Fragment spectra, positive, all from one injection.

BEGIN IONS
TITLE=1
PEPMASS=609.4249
591.3979 11
338.7612 12
293.1466 11
247.2497 11
184.0730 100 C5H15NO4P+
172.1006 10
146.0432 11 C5H8NO4+
125.0013 15
104.1056 20 C5H14NO+
86.0957 10 C5H12N+
END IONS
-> Tentatively the lipid PC 22:1 (C30H58NO8P, [M+NH4]+). RT = 8.1 min

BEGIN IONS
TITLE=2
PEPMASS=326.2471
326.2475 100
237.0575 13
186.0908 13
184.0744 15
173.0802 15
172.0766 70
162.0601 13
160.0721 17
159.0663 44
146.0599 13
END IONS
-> The ion is C22H32NO+. RT = 7.3 min

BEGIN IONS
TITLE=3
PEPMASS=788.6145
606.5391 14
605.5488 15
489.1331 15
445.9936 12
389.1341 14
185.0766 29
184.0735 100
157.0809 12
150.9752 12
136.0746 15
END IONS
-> Best ion formula, uncertain: C44H87NO8P+. RT = 6.7 min

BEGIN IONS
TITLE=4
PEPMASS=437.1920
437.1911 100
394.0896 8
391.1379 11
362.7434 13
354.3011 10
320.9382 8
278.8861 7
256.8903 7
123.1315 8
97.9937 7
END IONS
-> Best ion formula, uncertain: C24H30NaO6+. This scan alone may not settle the call. RT = 6.0 min

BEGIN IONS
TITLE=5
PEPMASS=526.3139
524.3757 6
523.5977 6
354.3003 9 C21H40NO3+
342.3124 13
341.3071 54
186.0784 9
185.0765 14
184.0728 100 C5H15NO4P+
173.0197 11 C3H10O6P+
155.0120 10
END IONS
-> Tentatively the lipid LPS 18:0 (C24H48NO9P, [M+H]+). RT = 7.3 min

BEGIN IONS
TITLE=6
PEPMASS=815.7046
578.2755 10
520.3428 16
358.1483 10
323.1693 11 C13H28N2O5P+
229.1584 10 C16H21O+
215.0497 11
199.0659 10
184.0742 100
173.1274 10 C8H17N2O2+
124.9985 13
END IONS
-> The ion is C47H96N2O6P+. This scan alone may not settle the call. RT = 6.5 min

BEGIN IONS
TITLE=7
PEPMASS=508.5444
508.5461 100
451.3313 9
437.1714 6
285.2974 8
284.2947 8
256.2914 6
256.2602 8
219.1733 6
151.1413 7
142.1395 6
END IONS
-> Best ion formula, uncertain: C34H70NO+. This scan alone may not settle the call. RT = 8.4 min

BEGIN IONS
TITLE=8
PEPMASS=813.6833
736.6047 11
695.3439 23
675.7181 10
598.2368 10
583.2704 10
385.0461 10
343.0582 9
185.0641 10
184.1041 10
184.0728 100 C5H15NO4P+
END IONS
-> C47H94N2O6P+; most likely C47H93N2O6P as [M+H]+. No structure assigned. RT = 6.9 min

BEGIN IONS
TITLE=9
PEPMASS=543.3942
437.1797 2
273.2029 20
272.2010 100 C18H26NO+
271.1871 10
270.1857 28 C18H24NO+
END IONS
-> Best ion formula, uncertain: C36H51N2O2+. RT = 6.3 min

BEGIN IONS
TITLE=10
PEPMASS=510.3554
508.5422 98
370.3364 48
369.3370 100 C23H45O3+
338.3377 19 C22H44NO+
284.2881 21
270.3127 14 C18H40N+
256.2631 17 C16H34NO+
184.0762 13 C12H10NO+
123.1176 18 C9H15+
95.0851 22 C7H11+
END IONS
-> Best ion formula, uncertain: C25H53NO7P+. RT = 8.1 min

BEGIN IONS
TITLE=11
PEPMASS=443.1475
266.0319 9
251.0730 11
234.0729 21
233.0673 100 C13H10N2NaO+
222.9504 9
189.0584 11
167.1043 9
149.0299 8
138.0556 10 C7H8NO2+
115.0884 9
END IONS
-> [2M+Na]+ of C13H10N2O, probably Pyocyanin, C[n+]1c2ccccc2nc2c([O-])cccc21. This ion alone may not settle the call. RT = 2.6 min

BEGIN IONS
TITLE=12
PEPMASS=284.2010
284.2010 15 C19H26NO+ (precursor)
198.0932 14
198.0714 11
184.0715 11
175.0661 12
172.0748 27 C11H10NO+
160.0760 13 C10H10NO+
159.0674 100
152.0791 11
120.0480 11
END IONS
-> C19H26NO+; most likely C19H25NO as [M+H]+. No structure assigned. RT = 6.4 min

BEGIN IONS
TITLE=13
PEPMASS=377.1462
377.1456 18 C17H21N4O6+ (precursor)
359.1321 22 C17H19N4O5+ loss of H2O
244.0915 19
243.0881 100
216.1118 16 C12H14N3O+
216.0759 54 C11H10N3O2+
199.0684 14
198.0628 18
172.0840 31
134.0486 14
END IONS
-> Tentatively Riboflavin, Cc1cc2nc3c(=O)[nH]c(=O)nc-3n(CC(O)C(O)C(O)CO)c2cc1C (C17H20N4O6, [M+H]+). RT = 3.2 min.
Possible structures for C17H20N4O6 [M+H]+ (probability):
  Riboflavin, Cc1cc2nc3c(=O)[nH]c(=O)nc-3n(CC(O)C(O)C(O)CO)c2cc1C (0.58)
  Cc1cc2nc3[nH]c(=O)n(CC(O)C(O)C(O)CO)c(=O)c3nc2cc1C (0.10)
  Cc1cc2nc(-c3nnco3)c(=O)n(CC(O)C(O)C(O)CO)c2cc1C (0.08)
  Cc1cccc2c1nc1c(=O)n(C)c(=O)nc-1n2CC(O)C(O)C(O)CO (0.05)
  other (0.19)

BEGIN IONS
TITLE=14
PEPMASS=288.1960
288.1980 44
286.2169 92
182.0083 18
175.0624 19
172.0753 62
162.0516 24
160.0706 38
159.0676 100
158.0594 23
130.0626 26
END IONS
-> The ion is C18H26NO2+. Much of the strong signal is not assigned to this ion. RT = 6.5 min

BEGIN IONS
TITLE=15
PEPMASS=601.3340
342.3063 24
341.3050 100 C21H41O3+
339.1851 12
250.7183 11
167.0963 12
129.0508 11
99.0790 13 C6H11O+
98.9841 12 H4O4P+
98.8634 11
83.0844 13 C6H11+
END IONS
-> Tentatively the lipid LPI 18:0 (C27H53O12P, [M+H]+). RT = 7.2 min

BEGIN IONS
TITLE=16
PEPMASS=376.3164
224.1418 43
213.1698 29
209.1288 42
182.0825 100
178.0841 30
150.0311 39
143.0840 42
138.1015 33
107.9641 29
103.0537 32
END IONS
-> Fragments with one fitting formula: 103.0537 C8H7+. Tentative formulas, best first: C19H42N3O4+ (score 0.10, explains 53%). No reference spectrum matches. RT = 7.9 min

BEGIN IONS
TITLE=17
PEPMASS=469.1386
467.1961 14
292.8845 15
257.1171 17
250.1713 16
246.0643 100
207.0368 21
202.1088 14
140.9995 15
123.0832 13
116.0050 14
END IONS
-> Best ion formula, uncertain: C26H18N6NaO2+. This ion alone may not settle the call. RT = 4.4 min

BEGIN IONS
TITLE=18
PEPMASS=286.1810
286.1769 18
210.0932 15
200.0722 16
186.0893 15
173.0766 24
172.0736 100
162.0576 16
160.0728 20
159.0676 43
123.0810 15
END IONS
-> C18H24NO2+; most likely C18H23NO2 as [M+H]+. No structure assigned. Much of the strong signal is not assigned to this ion. RT = 5.0 min

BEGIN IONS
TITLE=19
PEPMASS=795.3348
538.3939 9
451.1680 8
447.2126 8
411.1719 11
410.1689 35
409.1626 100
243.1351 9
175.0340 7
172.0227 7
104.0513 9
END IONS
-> C44H52NaO12+; most likely C22H26O6 as [2M+Na]+. No structure assigned. This ion alone may not settle the call. RT = 5.7 min

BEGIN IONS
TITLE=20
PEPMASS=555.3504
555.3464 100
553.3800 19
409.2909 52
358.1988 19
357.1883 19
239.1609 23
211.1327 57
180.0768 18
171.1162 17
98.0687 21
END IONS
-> The ion is C28H52NaO9+. This scan alone may not settle the call. RT = 8.1 min

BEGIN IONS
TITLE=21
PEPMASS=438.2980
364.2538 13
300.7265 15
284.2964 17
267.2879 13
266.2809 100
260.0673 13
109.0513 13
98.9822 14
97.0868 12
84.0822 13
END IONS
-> The ion is C21H45NO6P+. This scan alone may not settle the call. RT = 6.9 min

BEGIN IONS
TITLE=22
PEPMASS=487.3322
355.1409 2
331.2086 3
263.0867 2
246.1727 11
245.1722 17
244.3049 3
244.1700 100 C16H22NO+
214.8221 3
191.0509 2
118.0567 3
END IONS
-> [2M+H]+ of C16H21NO, probably HHQ, CCCCCCCc1cc(=O)c2ccccc2[nH]1. This ion alone may not settle the call. RT = 5.5 min

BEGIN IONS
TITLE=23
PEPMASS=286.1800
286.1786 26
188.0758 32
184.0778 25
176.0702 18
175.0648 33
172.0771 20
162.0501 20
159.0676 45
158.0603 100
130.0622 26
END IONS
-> C18H24NO2+; most likely C18H23NO2 as [M+H]+. No structure assigned. Much of the strong signal is not assigned to this ion. RT = 5.8 min

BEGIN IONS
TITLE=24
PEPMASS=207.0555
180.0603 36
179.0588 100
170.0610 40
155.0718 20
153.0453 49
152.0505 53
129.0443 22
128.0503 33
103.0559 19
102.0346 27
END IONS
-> The ion is C13H7N2O+. RT = 4.8 min

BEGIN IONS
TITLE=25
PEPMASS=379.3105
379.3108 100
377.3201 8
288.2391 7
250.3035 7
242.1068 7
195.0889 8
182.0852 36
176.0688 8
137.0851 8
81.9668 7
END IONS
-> Best ion formula, uncertain: C24H40N2Na+. This scan alone may not settle the call. RT = 8.0 min

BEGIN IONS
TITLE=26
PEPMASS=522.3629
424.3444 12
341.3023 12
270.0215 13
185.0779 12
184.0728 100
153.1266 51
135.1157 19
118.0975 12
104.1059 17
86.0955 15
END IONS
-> Fragments with one fitting formula: 118.0975 C4H12N3O+, 104.1059 C5H14NO+, 86.0955 C5H12N+. No confident formula. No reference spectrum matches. RT = 7.5 min

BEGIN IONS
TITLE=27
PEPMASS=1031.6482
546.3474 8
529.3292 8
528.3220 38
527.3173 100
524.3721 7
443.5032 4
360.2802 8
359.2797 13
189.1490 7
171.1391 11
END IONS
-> Best ion formula, uncertain: C52H96NaO18+. Much of the strong signal is not assigned to this ion. RT = 7.4 min

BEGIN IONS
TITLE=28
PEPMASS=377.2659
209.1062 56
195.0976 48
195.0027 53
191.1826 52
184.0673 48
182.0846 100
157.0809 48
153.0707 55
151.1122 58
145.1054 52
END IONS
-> Fragments with one fitting formula: 151.1122 C10H15O+. No confident formula. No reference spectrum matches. RT = 8.0 min

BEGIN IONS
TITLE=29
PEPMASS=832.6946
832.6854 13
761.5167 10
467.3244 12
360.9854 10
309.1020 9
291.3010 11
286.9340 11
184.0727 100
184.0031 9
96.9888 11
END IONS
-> Best ion formula, uncertain: C47H96N2O7P+. RT = 7.0 min

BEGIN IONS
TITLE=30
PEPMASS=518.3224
518.3280 23
460.2526 31
459.2493 100 C21H41NaO7P+ loss of C3H9N
415.2197 15 C19H37NaO6P+
313.2733 49 C19H37O3+
264.2649 14 C16H35NNa+
164.9529 14
146.9818 45 C2H5NaO4P+
125.0006 15
104.1082 24
END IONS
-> Tentatively the lipid LPC 16:0 (C24H50NO7P, [M+Na]+). RT = 6.8 min

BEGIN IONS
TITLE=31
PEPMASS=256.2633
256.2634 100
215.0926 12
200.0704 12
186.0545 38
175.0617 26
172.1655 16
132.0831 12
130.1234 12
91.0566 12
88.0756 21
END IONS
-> Best ion formula, uncertain: C16H34NO+. Much of the strong signal is not assigned to this ion. RT = 8.3 min

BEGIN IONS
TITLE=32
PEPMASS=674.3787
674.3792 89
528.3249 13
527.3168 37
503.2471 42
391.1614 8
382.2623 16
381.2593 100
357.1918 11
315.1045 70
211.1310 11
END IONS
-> Best ion formula, uncertain: C32H58NaO13+. What was isolated is the M+1 isotope of that ion. RT = 6.9 min

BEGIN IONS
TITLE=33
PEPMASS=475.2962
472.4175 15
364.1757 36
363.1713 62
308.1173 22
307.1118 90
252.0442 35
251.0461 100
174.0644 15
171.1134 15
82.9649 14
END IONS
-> Best ion formula, uncertain: C28H44O4P+. RT = 8.3 min

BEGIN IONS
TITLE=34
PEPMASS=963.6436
504.3082 8
485.3246 14
483.3274 27
482.3219 100
464.3123 26
421.2734 8
341.3023 20 C21H41O3+
233.1746 7 C12H25O4+
192.0743 8
173.1166 9 C9H17O3+
END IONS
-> Best ion formula, uncertain: C46H97N2O14P2+. This scan alone may not settle the call. RT = 7.3 min

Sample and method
Study organism: Homo sapiens
Mass spectrometer: maXis
Preparation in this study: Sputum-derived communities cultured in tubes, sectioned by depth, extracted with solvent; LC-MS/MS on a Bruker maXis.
Treatment: untreated
Material: sputum culture section
Title: 3D WinCF Tubes
MassIVE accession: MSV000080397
